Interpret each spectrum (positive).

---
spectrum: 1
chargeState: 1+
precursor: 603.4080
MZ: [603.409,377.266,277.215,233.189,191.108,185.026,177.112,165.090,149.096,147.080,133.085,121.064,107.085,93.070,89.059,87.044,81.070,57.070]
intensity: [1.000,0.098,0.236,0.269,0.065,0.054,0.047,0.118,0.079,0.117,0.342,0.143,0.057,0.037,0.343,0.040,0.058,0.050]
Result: Tentatively Igepal CA, CC(C)(C)CC(C)(C)c1ccc(OCCOCCOCCOCCOCCOCCOCCOCCOCCO)cc1 (C32H58O10, [M+H]+). Class: Benzene and substituted derivatives. Eluted at 9.5 min.
Ranked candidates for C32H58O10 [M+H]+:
- Igepal CA, CC(C)(C)CC(C)(C)c1ccc(OCCOCCOCCOCCOCCOCCOCCOCCOCCO)cc1, p=53%
- not listed, p=47%
Peaks:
- 603.409 precursor
- 277.215 C18H29O2+
- 233.189 C16H25O+
- 177.112 C8H17O4+
- 165.090 C10H13O2+
- 149.096 C10H13O+
- 147.080 C10H11O+
- 133.085 C6H13O3+
- 121.064 C8H9O+
- 107.085 C8H11+
- 93.070 C7H9+
- 89.059 C4H9O2+
- 87.044 C4H7O2+
- 81.070 C6H9+
- 57.070 C4H9+

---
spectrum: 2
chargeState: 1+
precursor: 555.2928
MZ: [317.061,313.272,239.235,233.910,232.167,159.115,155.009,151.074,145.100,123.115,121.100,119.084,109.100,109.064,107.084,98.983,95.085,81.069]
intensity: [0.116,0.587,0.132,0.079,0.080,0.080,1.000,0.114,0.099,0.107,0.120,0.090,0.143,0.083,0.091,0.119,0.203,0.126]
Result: Best ion formula, uncertain: C30H44NaO8+. Eluted at 9.5 min.
Peaks:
- 317.061 C14H14NaO7+
- 313.272 C19H37O3+
- 159.115 C12H15+
- 151.074 C9H11O2+
- 145.100 C11H13+
- 121.100 C9H13+
- 119.084 C9H11+
- 109.100 C8H13+
- 109.064 C7H9O+
- 95.085 C7H11+
- 81.069 C6H9+

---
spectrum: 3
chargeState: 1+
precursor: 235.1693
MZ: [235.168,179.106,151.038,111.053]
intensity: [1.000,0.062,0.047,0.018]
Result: Best ion formula, uncertain: C15H23O2+. Eluted at 9.6 min.

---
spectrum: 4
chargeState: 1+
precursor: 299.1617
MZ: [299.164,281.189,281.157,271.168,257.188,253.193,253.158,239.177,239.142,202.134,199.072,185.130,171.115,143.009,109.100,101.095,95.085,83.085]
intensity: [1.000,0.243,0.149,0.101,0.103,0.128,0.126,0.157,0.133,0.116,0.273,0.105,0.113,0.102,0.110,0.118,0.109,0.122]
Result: Composition C12H28O6P+; not identified further. This scan alone may not settle the call. Eluted at 9.6 min.

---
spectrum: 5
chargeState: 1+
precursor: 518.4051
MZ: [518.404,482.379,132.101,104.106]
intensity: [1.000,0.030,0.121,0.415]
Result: Tentatively LDGCC 18:0, CCCCCCCCCCCCCCCCCC(=O)OCC(O)COC(OCC[N+](C)(C)C)C(=O)[O-] or a related isomer (C28H55NO7, [M+H]+). Eluted at 9.7 min.
Ranked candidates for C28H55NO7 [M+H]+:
- LDGCC 18:0, CCCCCCCCCCCCCCCCCC(=O)OCC(O)COC(OCC[N+](C)(C)C)C(=O)[O-], p=59%
- not listed, p=41%
Peaks:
- 518.404 precursor
- 132.101 C6H14NO2+
- 104.106 C5H14NO+

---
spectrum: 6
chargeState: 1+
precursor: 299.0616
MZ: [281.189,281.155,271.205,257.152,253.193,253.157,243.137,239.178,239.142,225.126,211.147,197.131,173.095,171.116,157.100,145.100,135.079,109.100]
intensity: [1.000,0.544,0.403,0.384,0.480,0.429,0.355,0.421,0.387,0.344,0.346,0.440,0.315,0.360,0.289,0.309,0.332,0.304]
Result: Small ions: 135.079 C9H11O+. No confident formula. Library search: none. Eluted at 9.7 min.

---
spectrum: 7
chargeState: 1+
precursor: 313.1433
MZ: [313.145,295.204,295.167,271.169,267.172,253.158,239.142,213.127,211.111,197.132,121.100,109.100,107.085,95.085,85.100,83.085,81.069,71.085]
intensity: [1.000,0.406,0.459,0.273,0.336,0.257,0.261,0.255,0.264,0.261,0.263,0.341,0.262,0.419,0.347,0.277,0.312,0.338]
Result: Best ion formula, uncertain: C19H21O4+. Eluted at 9.7 min.
Peaks:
- 313.145 precursor
- 239.142 C17H19O+ loss of C2H2O3
- 213.127 C15H17O+
- 211.111 C15H15O+
- 197.132 C15H17+
- 121.100 C9H13+
- 109.100 C8H13+
- 107.085 C8H11+
- 95.085 C7H11+
- 85.100 C6H13+
- 83.085 C6H11+
- 81.069 C6H9+
- 71.085 C5H11+

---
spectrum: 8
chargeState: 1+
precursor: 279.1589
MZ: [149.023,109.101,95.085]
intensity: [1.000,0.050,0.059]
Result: Ion C16H23O4+, likely [M+H]+ of C16H22O4; structure open. Class: Benzene and substituted derivatives. Eluted at 9.7 min.
Ranked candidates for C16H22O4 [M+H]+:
- Dibutyl phthalate, CCCCOC(=O)c1ccccc1C(=O)OCCCC, p=30%
- Diisobutyl phthalate, CC(C)COC(=O)c1ccccc1C(=O)OCC(C)C, p=7%
- MEHP, CCCCC(CC)COC(=O)c1ccccc1C(=O)O, p=5%
- not listed, p=58%
Peaks:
- 149.023 C8H5O3+
- 109.101 C8H13+
- 95.085 C7H11+

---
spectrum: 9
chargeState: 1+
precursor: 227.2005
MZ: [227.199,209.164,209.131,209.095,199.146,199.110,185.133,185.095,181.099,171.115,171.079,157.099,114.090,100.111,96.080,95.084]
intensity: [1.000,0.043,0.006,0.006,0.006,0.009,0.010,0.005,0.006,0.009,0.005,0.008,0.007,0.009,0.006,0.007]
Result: Best ion formula, uncertain: C14H27O2+. This scan alone may not settle the call. Eluted at 9.8 min.

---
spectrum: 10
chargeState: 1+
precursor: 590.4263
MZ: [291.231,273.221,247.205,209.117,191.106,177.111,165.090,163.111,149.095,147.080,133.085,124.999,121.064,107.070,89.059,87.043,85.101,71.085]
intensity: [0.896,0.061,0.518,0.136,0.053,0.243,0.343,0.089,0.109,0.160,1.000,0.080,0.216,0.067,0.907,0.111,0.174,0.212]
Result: Tentatively CCCCCCCCCc1ccc(OCCOCCOCCOCCOCCOCCOCCOCCO)cc1 or a related isomer (C31H56O9, [M+NH4]+). Class: Phenol ethers. Eluted at 9.9 min.
Ranked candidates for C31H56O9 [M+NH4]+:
- CCCCCCCCCc1ccc(OCCOCCOCCOCCOCCOCCOCCOCCO)cc1, p=30%
- CCCCCCC(C)(C)c1ccc(OCCOCCOCCOCCOCCOCCOCCOCCO)cc1, p=20%
- not listed, p=50%
Peaks:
- 291.231 C19H31O2+
- 273.221 C19H29O+
- 247.205 C17H27O+
- 209.117 C12H17O3+
- 191.106 C12H15O2+
- 165.090 C10H13O2+
- 163.111 C11H15O+
- 149.095 C10H13O+
- 147.080 C10H11O+
- 121.064 C8H9O+
- 107.070 C4H11O3+
- 87.043 C4H7O2+
- 85.101 C6H13+
- 71.085 C5H11+

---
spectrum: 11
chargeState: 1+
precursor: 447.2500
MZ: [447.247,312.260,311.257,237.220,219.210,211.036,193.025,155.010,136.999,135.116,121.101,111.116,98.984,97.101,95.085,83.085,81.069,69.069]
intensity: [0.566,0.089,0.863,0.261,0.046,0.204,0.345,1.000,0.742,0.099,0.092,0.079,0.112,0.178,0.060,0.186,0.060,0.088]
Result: Best ion formula, uncertain: C22H40O7P+. This scan alone may not settle the call. Eluted at 10.0 min.
Peaks:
- 447.247 precursor
- 311.257 C19H35O3+
- 237.220 C16H29O+
- 219.210 C16H27+
- 211.036 C6H12O6P+
- 193.025 C6H10O5P+
- 155.010 C3H8O5P+
- 136.999 C3H6O4P+
- 135.116 C10H15+
- 121.101 C9H13+
- 111.116 C8H15+
- 98.984 H4O4P+
- 97.101 C7H13+
- 95.085 C7H11+
- 83.085 C6H11+
- 81.069 C6H9+
- 69.069 C5H9+

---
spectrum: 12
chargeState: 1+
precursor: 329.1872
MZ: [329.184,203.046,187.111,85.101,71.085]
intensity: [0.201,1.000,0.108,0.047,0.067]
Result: Small ions: 71.085 C5H11+. Candidate ion formulas, none certain: C17H30O4P+ (54% of fragment height); C22H26NaO+ (73% of fragment height). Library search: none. Eluted at 10.0 min.

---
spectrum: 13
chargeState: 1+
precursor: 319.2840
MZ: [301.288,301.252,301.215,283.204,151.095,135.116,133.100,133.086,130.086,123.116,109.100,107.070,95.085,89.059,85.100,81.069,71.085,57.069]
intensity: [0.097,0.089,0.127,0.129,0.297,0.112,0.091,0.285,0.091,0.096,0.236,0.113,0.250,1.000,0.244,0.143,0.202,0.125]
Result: Candidate ion formulas, none certain: C18H39O4+ (73% of fragment height). The first would be C18H38O4 as [M+H]+. If C18H39O4+: fragments: 151.095 C6H15O4+, 135.116 C10H15+, 133.100 C10H13+, 123.116 C9H15+, 109.100 C8H13+, 107.070 C4H11O3+, 95.085 C7H11+, 85.100 C6H13+, 81.069 C6H9+, 71.085 C5H11+, 57.069 C4H9+. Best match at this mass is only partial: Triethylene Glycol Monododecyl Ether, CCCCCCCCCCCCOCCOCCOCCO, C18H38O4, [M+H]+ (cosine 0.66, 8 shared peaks). Eluted at 10.2 min.

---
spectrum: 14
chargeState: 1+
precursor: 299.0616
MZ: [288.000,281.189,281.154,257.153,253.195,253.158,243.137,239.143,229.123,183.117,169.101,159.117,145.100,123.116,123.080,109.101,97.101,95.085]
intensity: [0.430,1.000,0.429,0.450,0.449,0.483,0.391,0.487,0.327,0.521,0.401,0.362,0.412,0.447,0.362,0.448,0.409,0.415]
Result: Small ions: 97.101 C7H13+, 95.085 C7H11+. No confident formula. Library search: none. Eluted at 10.3 min.

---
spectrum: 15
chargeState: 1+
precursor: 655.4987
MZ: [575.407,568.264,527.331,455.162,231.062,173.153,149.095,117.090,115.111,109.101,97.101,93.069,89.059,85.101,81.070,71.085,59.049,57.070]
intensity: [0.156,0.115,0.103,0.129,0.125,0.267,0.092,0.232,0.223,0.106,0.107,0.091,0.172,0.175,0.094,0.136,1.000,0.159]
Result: Ion C34H71O11+, likely [M+H]+ of C34H70O11; structure open. Class: Organooxygen compounds. This scan alone may not settle the call. Eluted at 10.3 min.
Ranked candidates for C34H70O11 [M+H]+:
- CCCCOC(C)COC(C)COC(C)COC(C)COC(C)COC(C)COC(C)COC(C)COC(C)COC(C)CO, p=21%
- CCCCOCC(C)OCC(C)OCC(C)OCC(C)OCC(C)OCC(C)OCC(C)OCC(C)OCC(C)OCC(C)O (in silico), p=6%
- not listed, p=73%
Peaks:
- 173.153 C10H21O2+
- 149.095 C10H13O+
- 117.090 C6H13O2+
- 115.111 C7H15O+
- 109.101 C8H13+
- 97.101 C7H13+
- 93.069 C7H9+
- 89.059 C4H9O2+
- 85.101 C6H13+
- 81.070 C6H9+
- 71.085 C5H11+
- 59.049 C3H7O+
- 57.070 C4H9+

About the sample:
Source given for the study: environmental samples
Instrument: LTQ Orbitrap Elite
Material: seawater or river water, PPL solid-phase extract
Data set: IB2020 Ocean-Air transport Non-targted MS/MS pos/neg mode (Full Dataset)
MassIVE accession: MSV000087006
